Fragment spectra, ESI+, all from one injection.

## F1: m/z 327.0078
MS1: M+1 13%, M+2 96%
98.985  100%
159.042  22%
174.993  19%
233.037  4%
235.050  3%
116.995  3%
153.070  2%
Ion formula probably C9H19Cl3O4P+. It comes off at 10.6 min. Energy setting: 27.5.

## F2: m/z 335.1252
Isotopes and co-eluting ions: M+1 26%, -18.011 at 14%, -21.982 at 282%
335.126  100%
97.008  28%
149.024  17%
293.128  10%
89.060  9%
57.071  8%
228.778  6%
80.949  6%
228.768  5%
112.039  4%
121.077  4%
The ion is C19H20NaO4+. This ion alone may not settle the call. It comes off at 10.7 min. Energy setting: 27.5.

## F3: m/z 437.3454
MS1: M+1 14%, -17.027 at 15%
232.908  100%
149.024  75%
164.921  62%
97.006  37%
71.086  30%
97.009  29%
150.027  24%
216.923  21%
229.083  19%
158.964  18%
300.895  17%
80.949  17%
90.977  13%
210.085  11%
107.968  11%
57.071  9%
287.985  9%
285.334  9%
The ion is C26H46NO4+. The selected precursor is its M+1 isotope peak. It comes off at 10.6 min. Energy setting: 27.5.

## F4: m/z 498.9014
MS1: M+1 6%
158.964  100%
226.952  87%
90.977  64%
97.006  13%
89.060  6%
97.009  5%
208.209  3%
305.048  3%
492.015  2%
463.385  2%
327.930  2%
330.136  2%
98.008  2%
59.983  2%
Likely salt cluster ion: C7H3O10F6Na6+. Confidence 0.96. It comes off at 10.7 min. Energy setting: 27.5.

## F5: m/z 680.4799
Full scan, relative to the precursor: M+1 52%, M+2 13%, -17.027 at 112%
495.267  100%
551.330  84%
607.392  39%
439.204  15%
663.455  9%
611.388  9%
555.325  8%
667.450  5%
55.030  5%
[M+NH4]+ of C42H63O4P; best candidate, uncertain: Tris(2,4-di-tert-butylphenyl)phosphate, CC(C)(C)c1ccc(OP(=O)(Oc2ccc(C(C)(C)C)cc2C(C)(C)C)Oc2ccc(C(C)(C)C)cc2C(C)(C)C)c(C(C)(C)C)c1. Class: Organic phosphoric acids and derivatives. Confidence 0.64. It comes off at 10.7 min. Energy setting: 27.5.
Peak formulas, by exact mass: 439.204 = C26H32O4P+; 495.267 = C30H40O4P+; 551.330 = C34H48O4P+; 607.392 = C38H56O4P+ (C4H11N lost); 663.455 = C42H64O4P+ (NH3 lost)
Chance of each structure for C42H63O4P [M+NH4]+: Tris(2,4-di-tert-butylphenyl)phosphate, CC(C)(C)c1ccc(OP(=O)(Oc2ccc(C(C)(C)C)cc2C(C)(C)C)Oc2ccc(C(C)(C)C)cc2C(C)(C)C)c(C(C)(C)C)c1, p=0.64; something else, p=0.36

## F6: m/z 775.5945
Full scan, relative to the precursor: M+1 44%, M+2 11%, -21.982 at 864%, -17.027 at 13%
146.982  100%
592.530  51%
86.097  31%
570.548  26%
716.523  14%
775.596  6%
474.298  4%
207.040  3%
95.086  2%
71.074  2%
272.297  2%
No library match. No confident formula. Losses from the precursor: C3H9N to 716.523. Fragments with one fitting formula: 86.097 C5H12N+. It comes off at 10.6 min. Energy setting: 27.5.

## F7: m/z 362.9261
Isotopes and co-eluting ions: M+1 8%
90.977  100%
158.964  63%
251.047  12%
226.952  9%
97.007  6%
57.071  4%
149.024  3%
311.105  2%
Likely salt cluster ion: C5H5O10Na6+. Confidence 0.94. It comes off at 10.7 min. Energy setting: 27.5.

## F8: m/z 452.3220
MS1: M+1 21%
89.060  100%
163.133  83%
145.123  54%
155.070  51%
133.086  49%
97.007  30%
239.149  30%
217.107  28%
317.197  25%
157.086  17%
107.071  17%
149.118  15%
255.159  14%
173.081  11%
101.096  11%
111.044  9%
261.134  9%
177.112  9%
[M+NH4]+ of C22H42O8, probably Bis[2-(2-butoxyethoxy)ethyl] hexandioate, CCCCOCCOCCOC(=O)CCCCC(=O)OCCOCCOCCCC. Confidence 0.71. It comes off at 10.6 min. Energy setting: 27.5.
Peak formulas, by exact mass: 89.060 = C4H9O2+; 101.096 = C6H13O+; 107.071 = C4H11O3+; 111.044 = C6H7O2+; 133.086 = C6H13O3+; 145.123 = C8H17O2+; 149.118 = C7H17O3+; 155.070 = C8H11O3+; 157.086 = C8H13O3+; 163.133 = C8H19O3+; 173.081 = C8H13O4+; 177.112 = C8H17O4+; 217.107 = C10H17O5+; 239.149 = C10H23O6+
Chance of each structure for C22H42O8 [M+NH4]+: Bis[2-(2-butoxyethoxy)ethyl] hexandioate, CCCCOCCOCCOC(=O)CCCCC(=O)OCCOCCOCCCC, p=0.71; something else, p=0.29

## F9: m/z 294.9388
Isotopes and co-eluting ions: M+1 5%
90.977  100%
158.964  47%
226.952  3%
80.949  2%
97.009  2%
Likely inorganic or metal-containing ion. Confidence 0.80. It comes off at 10.7 min. Energy setting: 27.5.

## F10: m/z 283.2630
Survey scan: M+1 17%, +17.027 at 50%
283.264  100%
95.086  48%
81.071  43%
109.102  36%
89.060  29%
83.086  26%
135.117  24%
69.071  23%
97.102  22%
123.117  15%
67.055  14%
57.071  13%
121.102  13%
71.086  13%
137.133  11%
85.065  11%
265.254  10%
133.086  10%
Likely formula C18H34O2 ([M+H]+, ion C18H35O2+). Confidence 0.79. It comes off at 10.5 min. Energy setting: 27.5.
Peak formulas, by exact mass: 57.071 = C4H9+; 67.055 = C5H7+; 69.071 = C5H9+; 71.086 = C5H11+; 81.071 = C6H9+; 83.086 = C6H11+; 85.065 = C5H9O+; 95.086 = C7H11+; 97.102 = C7H13+; 109.102 = C8H13+; 121.102 = C9H13+; 123.117 = C9H15+; 135.117 = C10H15+; 137.133 = C10H17+; 265.254 = C18H33O+ (H2O lost); 283.264 = C18H35O2+ (precursor)

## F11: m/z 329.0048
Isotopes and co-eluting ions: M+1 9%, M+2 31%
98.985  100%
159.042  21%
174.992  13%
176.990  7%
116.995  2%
Ion formula probably C9H19Cl3O4P+. The selected precursor is its M+2 isotope peak. It comes off at 10.6 min. Energy setting: 27.5.

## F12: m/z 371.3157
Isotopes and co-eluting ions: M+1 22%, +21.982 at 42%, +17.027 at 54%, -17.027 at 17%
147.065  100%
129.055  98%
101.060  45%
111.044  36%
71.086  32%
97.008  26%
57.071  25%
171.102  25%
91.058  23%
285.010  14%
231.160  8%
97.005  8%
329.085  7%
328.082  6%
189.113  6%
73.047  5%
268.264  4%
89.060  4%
[M+H]+ of C22H42O4, probably Di(2-ethylhexyl) adipate, CCCCC(CC)COC(=O)CCCCC(=O)OCC(CC)CCCC. Class: Fatty Acyls. Confidence 0.85. It comes off at 10.6 min. Energy setting: 27.5.
Peak formulas, by exact mass: 57.071 = C4H9+; 71.086 = C5H11+; 101.060 = C5H9O2+; 111.044 = C6H7O2+; 129.055 = C6H9O3+; 147.065 = C6H11O4+; 171.102 = C9H15O3+; 189.113 = C9H17O4+; 231.160 = C12H23O4+
Chance of each structure for C22H42O4 [M+H]+: Di(2-ethylhexyl) adipate, CCCCC(CC)COC(=O)CCCCC(=O)OCC(CC)CCCC, p=0.85; something else, p=0.15

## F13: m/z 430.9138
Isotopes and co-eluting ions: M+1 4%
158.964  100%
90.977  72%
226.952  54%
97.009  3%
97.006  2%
Likely salt cluster ion: C6H6O12Na7+. Confidence 0.84. It comes off at 10.7 min. Energy setting: 27.5.

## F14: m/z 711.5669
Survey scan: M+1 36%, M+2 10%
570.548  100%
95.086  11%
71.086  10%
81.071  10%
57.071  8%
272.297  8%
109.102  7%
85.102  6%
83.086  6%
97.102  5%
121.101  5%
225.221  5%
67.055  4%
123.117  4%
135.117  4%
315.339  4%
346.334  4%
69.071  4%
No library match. No confident formula. Losses from the precursor: C2H8NO4P to 570.548. Fragments with one fitting formula: 109.102 C8H13+, 97.102 C7H13+, 95.086 C7H11+, 85.102 C6H13+, 81.071 C6H9+. It comes off at 10.6 min. Energy setting: 27.5.

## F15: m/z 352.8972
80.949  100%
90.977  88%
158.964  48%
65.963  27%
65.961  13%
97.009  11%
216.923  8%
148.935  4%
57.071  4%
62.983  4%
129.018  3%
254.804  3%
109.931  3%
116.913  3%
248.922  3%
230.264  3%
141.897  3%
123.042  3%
Likely inorganic or metal-containing ion. Confidence 0.80. It comes off at 10.6 min. Energy setting: 27.5.

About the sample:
Species: Homo sapiens
Acquired on: Thermo Q Exactive Orbitrap
Preparation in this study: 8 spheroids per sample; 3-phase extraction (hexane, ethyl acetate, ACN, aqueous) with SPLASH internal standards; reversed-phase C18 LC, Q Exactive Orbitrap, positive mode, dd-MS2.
Treatment: adipogenic differentiation cocktail
Method: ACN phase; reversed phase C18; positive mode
Strain: TERT-hWA
Time: day 0
Extract: ACN phase
Material: Adipocyte spheroids
Project: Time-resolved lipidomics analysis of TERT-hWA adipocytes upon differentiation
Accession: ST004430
